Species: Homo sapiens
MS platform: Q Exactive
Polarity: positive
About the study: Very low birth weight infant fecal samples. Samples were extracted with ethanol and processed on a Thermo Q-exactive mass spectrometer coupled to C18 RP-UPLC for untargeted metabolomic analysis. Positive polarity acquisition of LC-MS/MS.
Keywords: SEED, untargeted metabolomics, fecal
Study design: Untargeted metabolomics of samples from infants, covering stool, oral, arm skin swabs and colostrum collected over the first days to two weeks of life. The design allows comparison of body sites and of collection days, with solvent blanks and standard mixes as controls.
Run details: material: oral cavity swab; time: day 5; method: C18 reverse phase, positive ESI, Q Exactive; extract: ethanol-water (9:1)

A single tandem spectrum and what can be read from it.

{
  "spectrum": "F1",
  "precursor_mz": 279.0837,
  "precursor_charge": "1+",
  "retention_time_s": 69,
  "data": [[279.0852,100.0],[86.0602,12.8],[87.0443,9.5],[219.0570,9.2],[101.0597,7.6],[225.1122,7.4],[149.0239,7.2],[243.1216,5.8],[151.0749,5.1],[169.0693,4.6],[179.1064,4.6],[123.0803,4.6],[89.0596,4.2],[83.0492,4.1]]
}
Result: Best ion formula, uncertain: C12H16NaO6+. This scan alone may not settle the call.
Peak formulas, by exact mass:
- m/z 83.0492 C5H7O+
- m/z 87.0443 C4H7O2+
- m/z 89.0596 C4H9O2+
- m/z 101.0597 C5H9O2+
- m/z 149.0239 C8H5O3+
- m/z 151.0749 C9H11O2+
- m/z 279.0852 C12H16NaO6+ precursor
Possible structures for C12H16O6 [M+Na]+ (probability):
- phenylglucoside, OCC1OC(Oc2ccccc2)C(O)C(O)C1O: 24%
- not listed: 76%
